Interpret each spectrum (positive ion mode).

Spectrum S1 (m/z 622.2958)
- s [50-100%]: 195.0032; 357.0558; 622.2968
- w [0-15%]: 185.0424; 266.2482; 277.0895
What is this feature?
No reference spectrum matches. Ranked ion formulas (unconfirmed): C26H50NNaO12P+ 0.26. RT = 11.5 min

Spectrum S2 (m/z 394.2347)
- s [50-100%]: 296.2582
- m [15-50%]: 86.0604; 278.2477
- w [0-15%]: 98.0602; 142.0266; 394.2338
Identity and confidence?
Ion formula probably C18H37NO6P+. Estimated probability 0.69. RT = 11.4 min.
Peak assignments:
  394.2338 C18H37NO6P+ precursor
  296.2582 C18H34NO2+
  98.0602 C5H8NO+
  86.0604 C4H8NO+

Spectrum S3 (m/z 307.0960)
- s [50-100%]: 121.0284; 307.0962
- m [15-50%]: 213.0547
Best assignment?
Ion C19H15O4+, likely [M+H]+ of C19H14O4; structure open. Estimated probability 0.82. RT = 10.9 min.
Peak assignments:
  307.0962 C19H15O4+ precursor
  213.0547 C13H9O3+
  121.0284 C7H5O2+
Candidates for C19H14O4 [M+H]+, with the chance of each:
  O=C(c1ccc(O)cc1)c1ccc(O)cc1-c1ccc(O)cc1: 0.12
  not listed: 0.88

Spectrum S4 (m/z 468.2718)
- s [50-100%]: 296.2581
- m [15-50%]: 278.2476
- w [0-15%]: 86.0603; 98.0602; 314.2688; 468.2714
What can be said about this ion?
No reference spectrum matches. Ranked ion formulas (unconfirmed): C21H43NO8P+ 0.79. If right, neutral C21H42NO8P, [M+H]+. If C21H43NO8P+: peaks explained: 296.2581 C18H34NO2+, 278.2476 C18H32NO+, 86.0603 C4H8NO+. RT = 11.2 min

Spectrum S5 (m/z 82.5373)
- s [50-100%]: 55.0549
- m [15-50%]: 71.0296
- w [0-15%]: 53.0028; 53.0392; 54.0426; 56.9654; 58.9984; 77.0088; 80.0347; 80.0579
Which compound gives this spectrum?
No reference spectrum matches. No confident formula. RT = 11.1 min

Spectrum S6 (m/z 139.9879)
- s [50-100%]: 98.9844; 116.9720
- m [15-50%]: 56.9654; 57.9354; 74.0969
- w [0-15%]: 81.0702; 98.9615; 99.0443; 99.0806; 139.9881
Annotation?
Reads as inorganic or metal-containing ion. Estimated probability 0.80. RT = 11.5 min

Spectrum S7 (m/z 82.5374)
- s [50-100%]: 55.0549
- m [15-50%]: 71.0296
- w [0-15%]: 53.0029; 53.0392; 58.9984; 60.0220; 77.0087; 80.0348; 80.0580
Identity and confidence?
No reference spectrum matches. No confident formula. RT = 11.6 min

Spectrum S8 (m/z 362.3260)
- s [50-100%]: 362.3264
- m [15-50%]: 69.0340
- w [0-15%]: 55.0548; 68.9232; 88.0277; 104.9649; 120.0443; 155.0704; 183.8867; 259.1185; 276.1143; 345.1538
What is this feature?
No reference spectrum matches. No confident formula. Fragments with one fitting formula: 155.0704 C8H11O3+, 69.0340 C4H5O+, 55.0548 C4H7+. RT = 11.1 min

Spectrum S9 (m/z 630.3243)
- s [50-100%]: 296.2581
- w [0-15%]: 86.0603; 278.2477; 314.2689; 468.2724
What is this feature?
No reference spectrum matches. Ranked ion formulas (unconfirmed): C32H49NNaO10+ 0.50. If right, neutral C32H49NO10, [M+Na]+. If C32H49NNaO10+: main product ions: 468.2724 C26H39NNaO5+, 296.2581 C18H34NO2+, 278.2477 C18H32NO+, 86.0603 C4H8NO+. Precursor loses C6H10O5 to 468.2724. RT = 11.2 min

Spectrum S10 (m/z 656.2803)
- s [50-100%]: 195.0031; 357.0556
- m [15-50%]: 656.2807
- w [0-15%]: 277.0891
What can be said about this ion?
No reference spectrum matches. Ranked ion formulas (unconfirmed): C29H48NNaO12P+ 0.23. RT = 11.2 min

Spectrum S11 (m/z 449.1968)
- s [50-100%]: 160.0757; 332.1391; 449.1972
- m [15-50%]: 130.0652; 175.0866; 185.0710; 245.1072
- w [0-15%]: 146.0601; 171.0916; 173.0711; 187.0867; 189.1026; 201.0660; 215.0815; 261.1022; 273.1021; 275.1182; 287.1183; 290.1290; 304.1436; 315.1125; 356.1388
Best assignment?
Ion C28H25N4O2+, likely [M+H]+ of C28H24N4O2; structure open. Estimated probability 0.79. RT = 10.9 min.
Peak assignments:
  449.1972 C28H25N4O2+ precursor
  356.1388 C22H18N3O2+
  332.1391 C20H18N3O2+
  315.1125 C20H15N2O2+
  290.1290 C18H16N3O+
  287.1183 C19H15N2O+
  273.1021 C18H13N2O+
  245.1072 C17H13N2+
  215.0815 C12H11N2O2+
  201.0660 C11H9N2O2+
  187.0867 C11H11N2O+
  185.0710 C11H9N2O+
  175.0866 C10H11N2O+
  173.0711 C10H9N2O+
  171.0916 C11H11N2+
  160.0757 C10H10NO+
  146.0601 C9H8NO+
  130.0652 C9H8N+

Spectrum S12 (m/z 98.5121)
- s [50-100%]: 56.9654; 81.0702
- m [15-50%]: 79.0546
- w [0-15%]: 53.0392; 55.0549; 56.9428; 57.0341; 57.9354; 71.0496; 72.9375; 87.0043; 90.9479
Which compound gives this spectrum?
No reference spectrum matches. No confident formula. RT = 10.9 min

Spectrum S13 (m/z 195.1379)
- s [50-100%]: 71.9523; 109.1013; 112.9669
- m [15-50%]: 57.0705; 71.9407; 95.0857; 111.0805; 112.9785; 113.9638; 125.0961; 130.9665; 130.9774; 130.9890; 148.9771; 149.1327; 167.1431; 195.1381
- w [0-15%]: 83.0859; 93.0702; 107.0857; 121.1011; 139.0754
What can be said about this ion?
Ion formula probably C12H19O2+. Much of the strong signal is not assigned to this ion. RT = 11.3 min

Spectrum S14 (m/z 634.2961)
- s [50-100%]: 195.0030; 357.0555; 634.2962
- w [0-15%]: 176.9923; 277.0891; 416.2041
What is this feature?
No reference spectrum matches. Ranked ion formulas (unconfirmed): C27H50NNaO12P+ 0.21. RT = 11.4 min

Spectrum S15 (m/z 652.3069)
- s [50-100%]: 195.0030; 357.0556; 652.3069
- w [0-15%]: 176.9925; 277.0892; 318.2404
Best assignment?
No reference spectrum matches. Ranked ion formulas (unconfirmed): C27H52NNaO13P+ 0.08. RT = 11.2 min

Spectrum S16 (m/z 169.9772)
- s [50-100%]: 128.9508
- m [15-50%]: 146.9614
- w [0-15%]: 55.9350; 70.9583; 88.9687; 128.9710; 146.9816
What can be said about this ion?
Reads as inorganic or metal-containing ion. Estimated probability 0.80. RT = 10.9 min

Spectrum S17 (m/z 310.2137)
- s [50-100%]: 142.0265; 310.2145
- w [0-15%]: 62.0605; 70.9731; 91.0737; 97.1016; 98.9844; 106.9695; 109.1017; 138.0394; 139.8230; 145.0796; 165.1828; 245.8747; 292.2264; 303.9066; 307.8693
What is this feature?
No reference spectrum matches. Ranked ion formulas (unconfirmed): C14H33NO4P+ 0.09. Fragments with one fitting formula: 109.1017 C8H13+, 97.1016 C7H13+, 62.0605 C2H8NO+. RT = 11.3 min

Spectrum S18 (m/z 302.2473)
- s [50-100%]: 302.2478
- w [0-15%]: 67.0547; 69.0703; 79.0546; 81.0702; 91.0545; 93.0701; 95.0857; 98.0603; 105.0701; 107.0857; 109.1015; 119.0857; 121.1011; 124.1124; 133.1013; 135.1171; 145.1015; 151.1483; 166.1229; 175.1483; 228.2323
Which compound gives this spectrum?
Composition C20H32NO+; not identified further. Estimated probability 0.98. RT = 11.4 min.
Peak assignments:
  302.2478 C20H32NO+ precursor
  175.1483 C13H19+
  166.1229 C10H16NO+
  151.1483 C11H19+
  145.1015 C11H13+
  135.1171 C10H15+
  133.1013 C10H13+
  124.1124 C8H14N+
  121.1011 C9H13+
  119.0857 C9H11+
  109.1015 C8H13+
  107.0857 C8H11+
  105.0701 C8H9+
  98.0603 C5H8NO+
  95.0857 C7H11+
  93.0701 C7H9+
  91.0545 C7H7+
  81.0702 C6H9+
  79.0546 C6H7+
  69.0703 C5H9+
  67.0547 C5H7+

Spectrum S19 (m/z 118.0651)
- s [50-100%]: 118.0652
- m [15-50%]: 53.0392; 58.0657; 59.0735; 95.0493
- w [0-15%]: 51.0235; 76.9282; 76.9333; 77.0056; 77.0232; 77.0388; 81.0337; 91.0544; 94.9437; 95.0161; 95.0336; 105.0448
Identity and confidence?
Composition C8H8N+; not identified further. RT = 10.9 min

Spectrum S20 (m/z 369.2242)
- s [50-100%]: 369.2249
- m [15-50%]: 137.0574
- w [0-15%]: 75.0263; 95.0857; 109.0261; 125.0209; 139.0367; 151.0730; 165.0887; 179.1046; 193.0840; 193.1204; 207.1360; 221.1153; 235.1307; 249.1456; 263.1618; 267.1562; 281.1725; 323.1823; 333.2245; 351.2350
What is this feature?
A weak lead: FA 18:1;O4, C18H34O6, [M+Na]+. Estimated probability 0.51. RT = 11.3 min.
Peak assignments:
  369.2249 C18H34NaO6+ precursor
  323.1823 C16H28NaO5+
  281.1725 C14H26NaO4+
  267.1562 C13H24NaO4+
  263.1618 C14H24NaO3+
  249.1456 C13H22NaO3+
  235.1307 C12H20NaO3+
  221.1153 C11H18NaO3+
  207.1360 C11H20NaO2+
  193.1204 C10H18NaO2+
  193.0840 C9H14NaO3+
  179.1046 C9H16NaO2+
  165.0887 C8H14NaO2+
  151.0730 C7H12NaO2+
  139.0367 C5H8NaO3+
  137.0574 C6H10NaO2+
  125.0209 C4H6NaO3+
  109.0261 C4H6NaO2+
  95.0857 C7H11+

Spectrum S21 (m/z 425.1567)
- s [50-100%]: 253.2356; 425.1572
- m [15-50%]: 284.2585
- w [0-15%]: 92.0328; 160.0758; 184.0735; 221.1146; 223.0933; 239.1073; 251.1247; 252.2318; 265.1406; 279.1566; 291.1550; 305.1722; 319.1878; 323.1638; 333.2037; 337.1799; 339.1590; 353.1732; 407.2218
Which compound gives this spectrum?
Ion formula probably C22H26NaO7+. RT = 11.5 min

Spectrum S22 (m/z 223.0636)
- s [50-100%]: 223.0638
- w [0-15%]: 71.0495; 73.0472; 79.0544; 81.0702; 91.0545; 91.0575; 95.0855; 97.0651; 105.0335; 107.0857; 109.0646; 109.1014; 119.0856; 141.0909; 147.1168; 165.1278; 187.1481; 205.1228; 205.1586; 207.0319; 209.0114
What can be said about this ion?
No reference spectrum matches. No confident formula. Fragments with one fitting formula: 141.0909 C8H13O2+, 119.0856 C9H11+, 109.0646 C7H9O+, 107.0857 C8H11+, 97.0651 C6H9O+, 95.0855 C7H11+, 91.0545 C7H7+, 81.0702 C6H9+, 79.0544 C6H7+, 71.0495 C4H7O+. Possible markers: 91.0545 (benzyl or tropylium). RT = 11.0 min

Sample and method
Organism: Caenorhabditis elegans
MS platform: Q Exactive HF
Run details: material: worm body (endo-metabolome); method: positive mode, MS2 top10; strain: N2 (wild type); genotype: wild type
Title: Serotonin biosynthesis and metabolism in C. elegans
Tags: metabolomics, C. elegans, serotonin, tryptophan hydroxylase, phenylalanine hydroxylase, biosynthesis
